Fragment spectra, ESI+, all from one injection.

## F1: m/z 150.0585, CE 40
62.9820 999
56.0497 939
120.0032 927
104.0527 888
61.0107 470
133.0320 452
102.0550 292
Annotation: Tentatively Methionine, CSCCC(N)C(=O)O (C5H11NO2S, [M+H]+). Likely class: Carboxylic acids and derivatives. Confidence 0.65. Observed at 627 s.
Structure candidates for C5H11NO2S [M+H]+, most likely first: Methionine, CSCCC(N)C(=O)O 65% | something else 35%
Annotated peaks: m/z 56.0497 C3H6N+ (C2H6O2S lost) | m/z 61.0107 C2H5S+ (C3H7NO2 lost) | m/z 102.0550 C4H8NO2+ (CH4S lost) | m/z 104.0527 C4H10NS+ (CH2O2 lost) | m/z 133.0320 C5H9O2S+ (NH3 lost)

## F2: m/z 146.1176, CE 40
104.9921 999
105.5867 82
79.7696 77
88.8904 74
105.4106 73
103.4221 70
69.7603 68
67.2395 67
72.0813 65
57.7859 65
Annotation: Ion formula probably C7H16NO2+. Much of the strong signal is not assigned to this ion. The spectrum may be mixed. Observed at 630 s.

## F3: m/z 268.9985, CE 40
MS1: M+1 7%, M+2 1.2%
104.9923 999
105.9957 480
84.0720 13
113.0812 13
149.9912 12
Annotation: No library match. Tentative formulas, best first: C6H10N2O6PS+ 0.08. Observed at 647 s.

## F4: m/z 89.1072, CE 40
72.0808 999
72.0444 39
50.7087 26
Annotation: Tentatively Putrescine, NCCCCN or a related isomer (C4H12N2, [M+H]+). Likely class: Organonitrogen compounds. Confidence 0.62. Observed at 657 s.
Structure candidates for C4H12N2 [M+H]+, most likely first: Putrescine, NCCCCN 46% | something else 54%
Annotated peaks: m/z 72.0808 C4H10N+ (NH3 lost)

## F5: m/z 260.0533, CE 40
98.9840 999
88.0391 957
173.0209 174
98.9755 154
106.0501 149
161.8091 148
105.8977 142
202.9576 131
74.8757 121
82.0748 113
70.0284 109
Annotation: Likely glycero-3-phosphoserine, NC(COP(=O)(O)OCC(O)CO)C(=O)O (C6H14NO8P, [M+H]+). Likely class: Glycerophospholipids. Confidence 0.72. Observed at 679 s.
Structure candidates for C6H14NO8P [M+H]+, most likely first: glycero-3-phosphoserine, NC(COP(=O)(O)OCC(O)CO)C(=O)O 72% | NC(COP(=O)(O)OC(CO)CO)C(=O)O 5% | something else 23%
Annotated peaks: m/z 70.0284 C3H4NO+ (C3H11O7P lost) | m/z 88.0391 C3H6NO2+ (C3H9O6P lost) | m/z 98.9840 H4O4P+ (C6H11NO4 lost) | m/z 106.0501 C3H8NO3+ (C3H7O5P lost) | m/z 173.0209 C3H10O6P+ (C3H5NO2 lost)

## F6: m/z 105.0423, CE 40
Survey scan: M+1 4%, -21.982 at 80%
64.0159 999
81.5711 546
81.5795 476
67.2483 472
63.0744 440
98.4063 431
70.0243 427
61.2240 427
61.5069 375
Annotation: Ion formula probably C4H6N2Na+. Much of the strong signal is not assigned to this ion. Observed at 681 s.

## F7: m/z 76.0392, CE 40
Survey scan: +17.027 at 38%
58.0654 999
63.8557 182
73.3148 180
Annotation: Composition C2H6NO2+; not identified further. This scan alone may not settle the call. Much of the strong signal is not assigned to this ion. Observed at 687 s.

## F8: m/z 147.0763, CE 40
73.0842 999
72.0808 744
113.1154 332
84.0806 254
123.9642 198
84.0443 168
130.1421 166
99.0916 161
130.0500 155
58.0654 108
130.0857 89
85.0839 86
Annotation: Composition C5H11N2O3+; not identified further. The spectrum may be mixed. Observed at 691 s.

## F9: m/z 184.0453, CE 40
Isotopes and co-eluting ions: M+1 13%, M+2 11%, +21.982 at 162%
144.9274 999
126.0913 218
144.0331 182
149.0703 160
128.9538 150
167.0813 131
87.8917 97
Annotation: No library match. No confident formula. Observed at 691 s.

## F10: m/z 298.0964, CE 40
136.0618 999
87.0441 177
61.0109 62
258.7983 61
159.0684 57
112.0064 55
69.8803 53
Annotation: [M+H]+ of C11H15N5O3S; probably 5'-methylthioadenosine, CSCC1OC(n2cnc3c(N)ncnc32)C(O)C1O or a near isomer. Confidence 0.75. Observed at 693 s.
Structure candidates for C11H15N5O3S [M+H]+, most likely first: 5'-methylthioadenosine, CSCC1OC(n2cnc3c(N)ncnc32)C(O)C1O 22% | something else 78%
Annotated peaks: m/z 61.0109 C2H5S+ | m/z 87.0441 C4H7O2+ | m/z 112.0064 CH6NO3S+ (C10H10N4 lost) | m/z 136.0618 C5H6N5+ (C6H10O3S lost)

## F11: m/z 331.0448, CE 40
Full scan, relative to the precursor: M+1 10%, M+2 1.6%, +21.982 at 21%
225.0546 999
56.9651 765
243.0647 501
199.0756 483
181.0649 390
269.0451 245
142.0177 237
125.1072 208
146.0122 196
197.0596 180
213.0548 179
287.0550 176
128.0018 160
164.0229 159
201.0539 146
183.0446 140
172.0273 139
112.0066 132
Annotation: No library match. No confident formula. Losses from the precursor: CO2 to 287.0550. Low-mass fragments fit 125.1072 C7H13N2+. Observed at 717 s.

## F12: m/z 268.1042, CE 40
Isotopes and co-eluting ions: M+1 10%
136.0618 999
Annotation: Composition C10H14N5O4+; not identified further. This scan alone may not settle the call. Confidence 0.96. Observed at 723 s.
Structure candidates for C10H13N5O4 [M+H]+, most likely first: 2-(hydroxymethyl)-5-(2-imino-1H-purin-9-yl)oxolane-3,4-diol, N=c1nc2c(c[nH]1)ncn2C1OC(CO)C(O)C1O 12% | Adenosine, Nc1ncnc2c1ncn2C1OC(CO)C(O)C1O 7% | 2-(6-aminopurin-9-yl)oxane-3,4,5-triol, Nc1ncnc2c1ncn2C1OCC(O)C(O)C1O 4% | something else 77%
Annotated peaks: m/z 136.0618 C5H6N5+ (C5H8O4 lost)

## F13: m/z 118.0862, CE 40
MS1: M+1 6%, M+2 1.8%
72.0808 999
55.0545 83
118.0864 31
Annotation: Composition C5H12NO2+; not identified further. Likely class: Carboxylic acids and derivatives. Confidence 1.00. Observed at 725 s.
Annotated peaks: m/z 55.0545 C4H7+ (CH5NO2 lost) | m/z 72.0808 C4H10N+ (CH2O2 lost) | m/z 118.0864 precursor

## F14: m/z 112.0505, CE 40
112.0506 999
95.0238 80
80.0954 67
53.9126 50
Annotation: C4H6N3O+; most likely C4H5N3O as [M+H]+. No structure assigned. Observed at 731 s.

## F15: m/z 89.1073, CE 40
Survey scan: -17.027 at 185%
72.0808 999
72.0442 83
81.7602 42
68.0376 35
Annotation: C4H13N2+; most likely C4H12N2 as [M+H]+. No structure assigned. Likely class: Organonitrogen compounds. Confidence 0.87. Observed at 737 s.
Structure candidates for C4H12N2 [M+H]+, most likely first: Putrescine, NCCCCN 30% | 1,1-Dimethylethylenediamine, CN(C)CCN 4% | something else 66%
Annotated peaks: m/z 72.0808 C4H10N+ (NH3 lost)

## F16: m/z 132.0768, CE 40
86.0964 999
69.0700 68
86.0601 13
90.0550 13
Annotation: Composition C4H10N3O2+; not identified further. Much of the strong signal is not assigned to this ion. The spectrum may be mixed. Observed at 739 s.

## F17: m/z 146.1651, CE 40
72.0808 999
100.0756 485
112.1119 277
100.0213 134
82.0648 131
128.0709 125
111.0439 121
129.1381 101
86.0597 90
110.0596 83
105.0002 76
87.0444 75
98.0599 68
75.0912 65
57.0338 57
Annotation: [M+H]+ of C7H19N3; probably spermidine, NCCCCNCCCN or a near isomer. The spectrum may be mixed. Observed at 749 s.

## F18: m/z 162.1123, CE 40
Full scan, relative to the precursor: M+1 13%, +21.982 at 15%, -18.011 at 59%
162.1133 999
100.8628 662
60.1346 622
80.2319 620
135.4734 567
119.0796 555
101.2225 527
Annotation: Composition C7H16NO3+; not identified further. This scan alone may not settle the call. Much of the strong signal is not assigned to this ion. Observed at 753 s.

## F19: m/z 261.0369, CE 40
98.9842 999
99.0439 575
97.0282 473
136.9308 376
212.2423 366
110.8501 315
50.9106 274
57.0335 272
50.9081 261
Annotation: C6H14O9P+; most likely C6H13O9P as [M+H]+. No structure assigned. Confidence 0.87. The spectrum may be mixed. Observed at 757 s.
Structure candidates for C6H13O9P [M+H]+, most likely first: Glucose 6-phosphate, O=P(O)(O)OCC1OC(O)C(O)C(O)C1O 47% | something else 53%
Annotated peaks: m/z 57.0335 C3H5O+ | m/z 97.0282 C5H5O2+ (CH9O7P lost) | m/z 98.9842 H4O4P+ (C6H10O5 lost) | m/z 99.0439 C5H7O2+ (CH7O7P lost)

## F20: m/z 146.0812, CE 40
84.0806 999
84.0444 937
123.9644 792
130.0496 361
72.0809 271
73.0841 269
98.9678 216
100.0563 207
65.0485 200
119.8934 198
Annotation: Composition C6H12NO3+; not identified further. This scan alone may not settle the call. Confidence 0.97. The spectrum may be mixed. Observed at 763 s.
Annotated peaks: m/z 72.0809 C4H10N+ (C2H2O3 lost) | m/z 84.0444 C4H6NO+ (C2H6O2 lost) | m/z 84.0806 C5H10N+ (CH2O3 lost) | m/z 130.0496 C5H8NO3+ (CH4 lost)

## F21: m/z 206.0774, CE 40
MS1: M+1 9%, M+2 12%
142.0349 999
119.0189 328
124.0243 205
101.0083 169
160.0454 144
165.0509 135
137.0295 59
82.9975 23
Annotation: Reads as magnesium adduct ion (MgC8H12N3O2+). Confidence 0.76. Observed at 763 s.

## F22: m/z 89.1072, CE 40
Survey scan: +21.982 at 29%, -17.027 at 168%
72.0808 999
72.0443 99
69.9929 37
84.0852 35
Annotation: C4H13N2+; most likely C4H12N2 as [M+H]+. No structure assigned. Likely class: Organonitrogen compounds. Confidence 0.83. Observed at 775 s.
Structure candidates for C4H12N2 [M+H]+, most likely first: Putrescine, NCCCCN 11% | 1,1-Dimethylethylenediamine, CN(C)CCN 3% | something else 86%
Annotated peaks: m/z 72.0808 C4H10N+ (NH3 lost)

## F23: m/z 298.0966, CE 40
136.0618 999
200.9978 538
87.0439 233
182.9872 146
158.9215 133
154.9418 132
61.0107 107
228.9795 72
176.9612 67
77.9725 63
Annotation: Tentatively 5'-methylthioadenosine, CSCC1OC(n2cnc3c(N)ncnc32)C(O)C1O or a related isomer (C11H15N5O3S, [M+H]+). The call may need more than this one scan. Confidence 0.52. The spectrum may be mixed. Observed at 775 s.
Structure candidates for C11H15N5O3S [M+H]+, most likely first: 5'-methylthioadenosine, CSCC1OC(n2cnc3c(N)ncnc32)C(O)C1O 32% | something else 68%
Annotated peaks: m/z 61.0107 C2H5S+ | m/z 87.0439 C4H7O2+ | m/z 136.0618 C5H6N5+ (C6H10O3S lost)

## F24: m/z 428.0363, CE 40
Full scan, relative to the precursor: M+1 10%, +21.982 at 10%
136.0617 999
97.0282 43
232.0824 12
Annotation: [M+H]+ of C10H15N5O10P2; probably Adenosine 5'-diphosphate, Nc1ncnc2c1ncn2C1OC(COP(=O)(O)OP(=O)(O)O)C(O)C1O or a near isomer. Likely class: Purine nucleotides. Confidence 0.81. Observed at 777 s.
Structure candidates for C10H15N5O10P2 [M+H]+, most likely first: Adenosine 5'-diphosphate, Nc1ncnc2c1ncn2C1OC(COP(=O)(O)OP(=O)(O)O)C(O)C1O 46% | Adenosine 3',5'-diphosphate, Nc1ncnc2c1ncn2C1OC(COP(=O)(O)O)C(OP(=O)(O)O)C1O 6% | something else 48%
Annotated peaks: m/z 97.0282 C5H5O2+ | m/z 136.0617 C5H6N5+

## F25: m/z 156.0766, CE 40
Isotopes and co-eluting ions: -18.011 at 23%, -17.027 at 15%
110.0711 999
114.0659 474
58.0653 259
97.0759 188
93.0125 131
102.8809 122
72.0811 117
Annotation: Tentatively histidine, NC(Cc1c[nH]cn1)C(=O)O (C6H9N3O2, [M+H]+). This scan alone may not settle the call. Confidence 0.54. Observed at 777 s.
Structure candidates for C6H9N3O2 [M+H]+, most likely first: histidine, NC(Cc1c[nH]cn1)C(=O)O 54% | something else 46%
Annotated peaks: m/z 58.0653 C3H8N+ (C3H2N2O2 lost) | m/z 72.0811 C4H10N+ (C2N2O2 lost) | m/z 97.0759 C5H9N2+ (CHNO2 lost) | m/z 110.0711 C5H8N3+ (CH2O2 lost) | m/z 114.0659 C4H8N3O+ (C2H2O lost)

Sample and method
Source: Homo sapiens
Mass spectrometer: Thermo Q Exactive Plus Orbitrap
Study design: Metabolomics of myeloid cells isolated from glioblastoma patients, comparing tumor-infiltrating cells with peripheral blood cells. The study examines the creatine pathway in tumor-associated myeloid cells.
Run details: material: tumor-infiltrating myeloid cells; clinical group: glioblastoma; treatment: Tumor; chromatography: HILIC; Water''s Xbridge amide (100 x 3mm, 3.5 um)
Dataset: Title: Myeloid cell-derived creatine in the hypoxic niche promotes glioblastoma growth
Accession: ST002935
